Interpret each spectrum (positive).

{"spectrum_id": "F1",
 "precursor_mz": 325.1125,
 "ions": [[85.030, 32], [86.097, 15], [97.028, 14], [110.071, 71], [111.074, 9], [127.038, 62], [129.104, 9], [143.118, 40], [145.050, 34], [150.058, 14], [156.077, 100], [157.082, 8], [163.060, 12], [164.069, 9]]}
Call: Neutral losses: C6H10O5 to 163.060, C6H12O6 to 145.050. Small ions: 86.097 C5H12N+. It comes off at 19 s.

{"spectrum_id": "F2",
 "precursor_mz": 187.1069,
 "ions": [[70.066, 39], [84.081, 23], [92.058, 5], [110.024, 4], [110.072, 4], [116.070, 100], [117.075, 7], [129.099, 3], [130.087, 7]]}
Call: Likely Alanyl-proline, CC(N)C(=O)N1CCCC1C(=O)O or a close isomer (C8H14N2O3, [M+H]+). Likely class: Carboxylic acids and derivatives. Estimated probability 0.72. It comes off at 21 s.
Structure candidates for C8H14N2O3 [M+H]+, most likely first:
  Alanyl-proline, CC(N)C(=O)N1CCCC1C(=O)O, p=72%
  other, p=28%

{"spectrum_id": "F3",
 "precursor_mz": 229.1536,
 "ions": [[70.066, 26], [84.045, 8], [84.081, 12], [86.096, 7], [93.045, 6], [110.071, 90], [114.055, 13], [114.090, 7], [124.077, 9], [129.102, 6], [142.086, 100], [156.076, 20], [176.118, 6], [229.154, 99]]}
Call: [M]+ of C11H21N2O3, probably Tmap, CC(C(=O)N1CCCC1C(=O)[O-])[N+](C)(C)C. Estimated probability 0.76. It comes off at 25 s.
Structure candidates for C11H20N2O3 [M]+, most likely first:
  Tmap, CC(C(=O)N1CCCC1C(=O)[O-])[N+](C)(C)C, p=76%
  other, p=24%

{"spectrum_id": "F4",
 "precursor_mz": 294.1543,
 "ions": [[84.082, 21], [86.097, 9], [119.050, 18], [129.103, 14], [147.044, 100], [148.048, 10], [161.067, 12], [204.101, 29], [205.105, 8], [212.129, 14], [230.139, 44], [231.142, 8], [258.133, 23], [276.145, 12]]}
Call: Neutral losses: H2O to 276.145, 2 H2O to 258.133, CH2O2 + H2O to 230.139. [M+H]+ of C12H23NO7; a weak lead is CC(C)CC(NC(C=O)C(O)C(O)C(O)CO)C(=O)O or something close to it. A better scan would help confirm this. Estimated probability 0.51. It comes off at 26 s.
Structure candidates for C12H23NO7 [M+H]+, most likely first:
  CC(C)CC(NC(C=O)C(O)C(O)C(O)CO)C(=O)O, p=51%
  2-[(2,3,4,5-tetrahydroxyoxan-2-yl)methylamino]hexanoic acid, CCCCC(NCC1(O)OCC(O)C(O)C1O)C(=O)O, p=3%
  other, p=46%

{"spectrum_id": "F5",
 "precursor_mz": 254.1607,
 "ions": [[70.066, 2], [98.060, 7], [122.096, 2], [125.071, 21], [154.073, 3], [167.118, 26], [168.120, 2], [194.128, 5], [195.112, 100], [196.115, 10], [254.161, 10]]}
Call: [M+H]+ of C11H19N5O2; a weak lead is Verpacamide A, NC(N)=NCCCC1NC(=O)C2CCCN2C1=O or something close to it. Likely class: Carboxylic acids and derivatives. Estimated probability 0.68. It comes off at 26 s.
Structure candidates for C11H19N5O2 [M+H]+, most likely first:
  Verpacamide A, NC(N)=NCCCC1NC(=O)C2CCCN2C1=O, p=68%
  other, p=32%

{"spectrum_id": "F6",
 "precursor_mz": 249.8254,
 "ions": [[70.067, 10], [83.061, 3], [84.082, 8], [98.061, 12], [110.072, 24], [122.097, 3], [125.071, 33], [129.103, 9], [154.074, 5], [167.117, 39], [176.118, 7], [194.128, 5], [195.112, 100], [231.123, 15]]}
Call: No confident match or formula. It comes off at 27 s.

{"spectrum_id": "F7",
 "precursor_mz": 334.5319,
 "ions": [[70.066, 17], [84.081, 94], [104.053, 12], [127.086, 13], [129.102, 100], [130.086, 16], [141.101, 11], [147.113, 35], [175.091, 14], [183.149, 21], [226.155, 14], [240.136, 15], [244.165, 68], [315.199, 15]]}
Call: Small ions: 84.081 C5H10N+. Possible markers: 84.081 (lysine or pipecolate immonium). It comes off at 27 s.

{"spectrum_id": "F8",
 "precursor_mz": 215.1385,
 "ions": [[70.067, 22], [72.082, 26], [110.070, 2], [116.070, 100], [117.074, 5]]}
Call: Likely Valylproline, CC(C)C(N)C(=O)N1CCCC1C(=O)O or a close isomer (C10H18N2O3, [M+H]+). Likely class: Carboxylic acids and derivatives. Estimated probability 0.77. It comes off at 28 s.
Structure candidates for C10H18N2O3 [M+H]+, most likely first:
  Valylproline, CC(C)C(N)C(=O)N1CCCC1C(=O)O, p=77%
  other, p=23%

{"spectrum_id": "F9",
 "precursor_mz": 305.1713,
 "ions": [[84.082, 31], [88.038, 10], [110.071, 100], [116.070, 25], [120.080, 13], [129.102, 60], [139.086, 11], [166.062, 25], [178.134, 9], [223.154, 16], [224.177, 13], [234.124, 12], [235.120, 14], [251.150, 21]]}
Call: Small ions: 116.070 C5H10NO2+, 88.038 C3H6NO2+, 84.082 C5H10N+. Possible markers: 84.082 (lysine or pipecolate immonium). It comes off at 32 s.

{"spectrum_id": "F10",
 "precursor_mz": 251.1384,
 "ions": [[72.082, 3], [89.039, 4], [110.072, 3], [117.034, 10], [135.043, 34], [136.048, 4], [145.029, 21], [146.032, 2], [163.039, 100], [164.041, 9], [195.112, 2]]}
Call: [M+H]+ of C13H18N2O3, probably Caffeoyl putrescin, NCCCCNC(=O)C=Cc1ccc(O)c(O)c1. Likely class: Cinnamic acids and derivatives. Estimated probability 0.88. It comes off at 34 s.
Structure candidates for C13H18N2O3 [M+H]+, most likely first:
  Caffeoyl putrescin, NCCCCNC(=O)C=Cc1ccc(O)c(O)c1, p=88%
  other, p=12%

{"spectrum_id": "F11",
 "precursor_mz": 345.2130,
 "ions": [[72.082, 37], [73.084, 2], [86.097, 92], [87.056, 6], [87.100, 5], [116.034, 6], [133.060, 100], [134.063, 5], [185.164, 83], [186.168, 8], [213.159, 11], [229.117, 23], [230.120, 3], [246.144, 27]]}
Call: Likely formula C15H28N4O5 ([M+H]+, ion C15H29N4O5+). Likely class: Polypeptides. Estimated probability 1.00. It comes off at 34 s.
Structure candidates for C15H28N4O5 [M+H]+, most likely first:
  Val-Leu-Asn, CC(C)CC(NC(=O)C(N)C(C)C)C(=O)NC(CC(N)=O)C(=O)O, p=21%
  Val-Ile-Asn, CCC(C)C(NC(=O)C(N)C(C)C)C(=O)NC(CC(N)=O)C(=O)O, p=8%
  other, p=71%

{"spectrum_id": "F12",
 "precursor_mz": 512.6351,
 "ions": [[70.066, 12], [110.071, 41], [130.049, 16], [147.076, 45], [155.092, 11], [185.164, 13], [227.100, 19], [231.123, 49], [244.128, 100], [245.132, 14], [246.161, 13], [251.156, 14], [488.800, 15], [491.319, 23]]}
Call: Small ions: 70.066 C4H8N+. It comes off at 35 s.

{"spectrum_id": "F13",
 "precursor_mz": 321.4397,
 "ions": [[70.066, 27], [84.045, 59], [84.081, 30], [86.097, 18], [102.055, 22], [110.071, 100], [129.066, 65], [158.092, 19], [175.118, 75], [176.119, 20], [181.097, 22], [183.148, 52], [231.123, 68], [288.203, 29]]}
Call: Small ions: 102.055 C4H8NO2+, 86.097 C5H12N+, 84.081 C5H10N+, 84.045 C4H6NO+. Possible markers: 86.097 (leucine or isoleucine immonium), 84.081 (lysine or pipecolate immonium), 84.045 (glutamate or glutamine fragment). It comes off at 35 s.

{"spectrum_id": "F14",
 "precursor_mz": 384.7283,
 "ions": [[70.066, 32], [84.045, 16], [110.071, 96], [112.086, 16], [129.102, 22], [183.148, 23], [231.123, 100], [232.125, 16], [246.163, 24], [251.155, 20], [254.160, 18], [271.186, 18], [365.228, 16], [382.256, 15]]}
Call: Small ions: 84.045 C4H6NO+. Possible markers: 84.045 (glutamate or glutamine fragment). It comes off at 36 s.

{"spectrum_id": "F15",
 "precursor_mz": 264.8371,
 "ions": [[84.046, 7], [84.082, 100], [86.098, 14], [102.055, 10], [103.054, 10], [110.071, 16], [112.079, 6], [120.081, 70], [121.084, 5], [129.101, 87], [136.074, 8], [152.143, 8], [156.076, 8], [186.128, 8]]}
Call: Not annotated. It comes off at 37 s.

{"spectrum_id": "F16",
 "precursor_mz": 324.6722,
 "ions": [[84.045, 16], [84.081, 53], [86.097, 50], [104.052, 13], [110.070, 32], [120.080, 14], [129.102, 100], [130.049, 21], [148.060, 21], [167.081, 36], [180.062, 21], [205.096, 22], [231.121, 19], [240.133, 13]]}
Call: Small ions: 86.097 C5H12N+, 84.081 C5H10N+, 84.045 C4H6NO+. Possible markers: 84.081 (lysine or pipecolate immonium), 84.045 (glutamate or glutamine fragment). It comes off at 41 s.

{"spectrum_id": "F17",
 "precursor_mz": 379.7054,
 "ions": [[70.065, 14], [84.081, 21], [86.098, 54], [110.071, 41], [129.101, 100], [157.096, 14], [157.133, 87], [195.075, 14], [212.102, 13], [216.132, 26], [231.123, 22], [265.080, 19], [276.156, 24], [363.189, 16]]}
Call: Small ions: 86.098 C5H12N+, 84.081 C5H10N+, 70.065 C4H8N+. Possible markers: 86.098 (leucine or isoleucine immonium), 84.081 (lysine or pipecolate immonium). It comes off at 42 s.

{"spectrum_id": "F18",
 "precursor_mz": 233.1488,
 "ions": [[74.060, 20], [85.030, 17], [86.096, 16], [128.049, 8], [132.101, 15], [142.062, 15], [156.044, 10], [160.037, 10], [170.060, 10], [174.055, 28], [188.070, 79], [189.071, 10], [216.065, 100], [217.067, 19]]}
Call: Ion formula C10H21N2O4+; adduct and structure open. A better scan would help confirm this. Much of the strong signal is not assigned to this ion. It comes off at 43 s.

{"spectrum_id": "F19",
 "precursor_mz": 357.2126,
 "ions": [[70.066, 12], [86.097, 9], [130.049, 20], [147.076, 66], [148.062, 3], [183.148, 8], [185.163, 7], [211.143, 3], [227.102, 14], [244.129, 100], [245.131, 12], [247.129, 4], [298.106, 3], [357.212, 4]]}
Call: [M+H]+ of C16H28N4O5; a weak lead is Ile-Pro-Gln, CCC(C)C(N)C(=O)N1CCCC1C(=O)NC(CCC(N)=O)C(=O)O or something close to it. Estimated probability 0.53. It comes off at 44 s.
Structure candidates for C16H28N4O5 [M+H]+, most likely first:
  Ile-Pro-Gln, CCC(C)C(N)C(=O)N1CCCC1C(=O)NC(CCC(N)=O)C(=O)O, p=38%
  Leu-Pro-Gln, CC(C)CC(N)C(=O)N1CCCC1C(=O)NC(CCC(N)=O)C(=O)O, p=20%
  other, p=42%

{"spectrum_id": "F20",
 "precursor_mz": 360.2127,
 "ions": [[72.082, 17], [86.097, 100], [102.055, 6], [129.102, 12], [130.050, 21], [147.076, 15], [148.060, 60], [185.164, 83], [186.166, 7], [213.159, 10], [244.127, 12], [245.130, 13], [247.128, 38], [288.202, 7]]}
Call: [M+H]+ of C16H29N3O6; a weak lead is Ile-Val-Glu, CCC(C)C(N)C(=O)NC(C(=O)NC(CCC(=O)O)C(=O)O)C(C)C or something close to it. Likely class: Polypeptides. Estimated probability 0.51. It comes off at 46 s.
Structure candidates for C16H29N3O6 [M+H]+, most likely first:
  Leu-Val-Glu, CC(C)CC(N)C(=O)NC(C(=O)NC(CCC(=O)O)C(=O)O)C(C)C, p=18%
  Ile-Val-Glu, CCC(C)C(N)C(=O)NC(C(=O)NC(CCC(=O)O)C(=O)O)C(C)C, p=9%
  Val-Leu-Glu, CC(C)CC(NC(=O)C(N)C(C)C)C(=O)NC(CCC(=O)O)C(=O)O, p=4%
  other, p=69%

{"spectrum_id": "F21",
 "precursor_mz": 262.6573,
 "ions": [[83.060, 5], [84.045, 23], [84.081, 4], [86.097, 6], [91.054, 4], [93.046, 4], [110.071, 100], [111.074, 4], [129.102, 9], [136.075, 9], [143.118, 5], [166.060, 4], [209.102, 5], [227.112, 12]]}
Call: Not annotated. It comes off at 50 s.

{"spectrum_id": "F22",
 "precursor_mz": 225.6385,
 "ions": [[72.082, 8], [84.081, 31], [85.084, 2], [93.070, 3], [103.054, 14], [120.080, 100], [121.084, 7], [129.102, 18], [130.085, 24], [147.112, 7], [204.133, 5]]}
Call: Not annotated. It comes off at 51 s.

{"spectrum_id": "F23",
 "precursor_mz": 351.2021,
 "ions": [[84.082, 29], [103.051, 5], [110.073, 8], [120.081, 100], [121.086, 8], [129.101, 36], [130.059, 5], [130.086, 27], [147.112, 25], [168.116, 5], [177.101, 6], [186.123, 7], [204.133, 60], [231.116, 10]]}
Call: Likely phenylalanylglycyllysine, NCCCCC(NC(=O)CNC(=O)C(N)Cc1ccccc1)C(=O)O or a close isomer (C17H26N4O4, [M+H]+). Likely class: Polypeptides. Estimated probability 0.74. It comes off at 51 s.
Structure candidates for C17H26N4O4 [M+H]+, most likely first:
  phenylalanylglycyllysine, NCCCCC(NC(=O)CNC(=O)C(N)Cc1ccccc1)C(=O)O, p=74%
  other, p=26%

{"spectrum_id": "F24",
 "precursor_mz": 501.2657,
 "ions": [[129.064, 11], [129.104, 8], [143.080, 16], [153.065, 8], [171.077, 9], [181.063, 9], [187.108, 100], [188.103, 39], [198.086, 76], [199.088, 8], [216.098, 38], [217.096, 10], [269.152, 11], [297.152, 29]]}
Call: Best ion formula, uncertain: C21H37N6O8+. Estimated probability 0.55. It comes off at 53 s.

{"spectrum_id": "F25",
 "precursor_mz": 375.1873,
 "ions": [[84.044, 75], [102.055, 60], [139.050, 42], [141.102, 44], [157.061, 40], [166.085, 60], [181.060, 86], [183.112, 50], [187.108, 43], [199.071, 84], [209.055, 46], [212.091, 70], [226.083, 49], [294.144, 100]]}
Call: [M+H]+ of C15H26N4O7; a weak lead is Glu-Asn-Leu, CC(C)CC(NC(=O)C(CC(N)=O)NC(=O)C(N)CCC(=O)O)C(=O)O or something close to it. Estimated probability 0.51. It comes off at 58 s.
Structure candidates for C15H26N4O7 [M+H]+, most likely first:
  Glu-Asn-Leu, CC(C)CC(NC(=O)C(CC(N)=O)NC(=O)C(N)CCC(=O)O)C(=O)O, p=21%
  Glu-Asn-Ile, CCC(C)C(NC(=O)C(CC(N)=O)NC(=O)C(N)CCC(=O)O)C(=O)O, p=7%
  other, p=72%

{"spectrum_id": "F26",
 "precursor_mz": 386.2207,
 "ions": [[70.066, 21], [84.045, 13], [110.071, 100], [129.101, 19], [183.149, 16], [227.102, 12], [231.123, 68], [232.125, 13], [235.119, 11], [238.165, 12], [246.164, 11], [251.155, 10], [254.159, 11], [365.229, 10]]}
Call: Small ions: 84.045 C4H6NO+. It comes off at 61 s.

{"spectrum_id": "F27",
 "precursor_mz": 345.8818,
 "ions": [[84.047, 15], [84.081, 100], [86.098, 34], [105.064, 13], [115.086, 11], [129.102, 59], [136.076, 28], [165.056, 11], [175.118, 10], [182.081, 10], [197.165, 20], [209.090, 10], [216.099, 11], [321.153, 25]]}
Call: Small ions: 115.086 C5H11N2O+, 86.098 C5H12N+, 84.081 C5H10N+. Possible markers: 86.098 (leucine or isoleucine immonium), 84.081 (lysine or pipecolate immonium). It comes off at 62 s.

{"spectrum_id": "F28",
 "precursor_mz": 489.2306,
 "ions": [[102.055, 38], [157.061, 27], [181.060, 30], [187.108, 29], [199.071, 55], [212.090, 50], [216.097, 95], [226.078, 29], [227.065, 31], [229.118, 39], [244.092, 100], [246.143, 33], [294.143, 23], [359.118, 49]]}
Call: [M+H]+ of C19H32N6O9; a weak lead is CCC(C)C(NC(=O)C(CC(N)=O)NC(=O)C(CCC(=O)O)NC(=O)C(N)CC(N)=O)C(=O)O or something close to it. Estimated probability 0.52. It comes off at 63 s.
Structure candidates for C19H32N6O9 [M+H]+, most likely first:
  CCC(C)C(NC(=O)C(CC(N)=O)NC(=O)C(CCC(=O)O)NC(=O)C(N)CC(N)=O)C(=O)O, p=25%
  CC(C)CC(NC(=O)C(CC(N)=O)NC(=O)C(CCC(=O)O)NC(=O)C(N)CC(N)=O)C(=O)O (in silico), p=8%
  other, p=67%

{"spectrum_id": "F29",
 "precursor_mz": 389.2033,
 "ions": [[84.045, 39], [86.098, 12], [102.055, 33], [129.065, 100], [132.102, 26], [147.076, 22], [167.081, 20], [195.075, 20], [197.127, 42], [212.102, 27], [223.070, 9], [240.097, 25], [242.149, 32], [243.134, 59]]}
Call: [M+H]+ of C16H28N4O7; a weak lead is Glu-Gln-Leu, CC(C)CC(NC(=O)C(CCC(N)=O)NC(=O)C(N)CCC(=O)O)C(=O)O or something close to it. Likely class: Carboxylic acids and derivatives. Estimated probability 0.51. It comes off at 63 s.
Structure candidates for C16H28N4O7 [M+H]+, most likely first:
  Glu-Gln-Leu, CC(C)CC(NC(=O)C(CCC(N)=O)NC(=O)C(N)CCC(=O)O)C(=O)O, p=24%
  Glu-Gln-Ile, CCC(C)C(NC(=O)C(CCC(N)=O)NC(=O)C(N)CCC(=O)O)C(=O)O, p=6%
  Gln-Glu-Leu, CC(C)CC(NC(=O)C(CCC(=O)O)NC(=O)C(N)CCC(N)=O)C(=O)O, p=3%
  other, p=67%

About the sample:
Source given for the study: food metagenome
Acquired on: maXis
Study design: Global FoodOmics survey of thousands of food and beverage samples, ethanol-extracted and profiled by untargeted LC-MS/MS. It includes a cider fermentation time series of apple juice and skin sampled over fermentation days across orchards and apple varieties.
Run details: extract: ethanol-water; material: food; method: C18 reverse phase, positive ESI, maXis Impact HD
Study: GFOP - Food - Plate1-26;28
MassIVE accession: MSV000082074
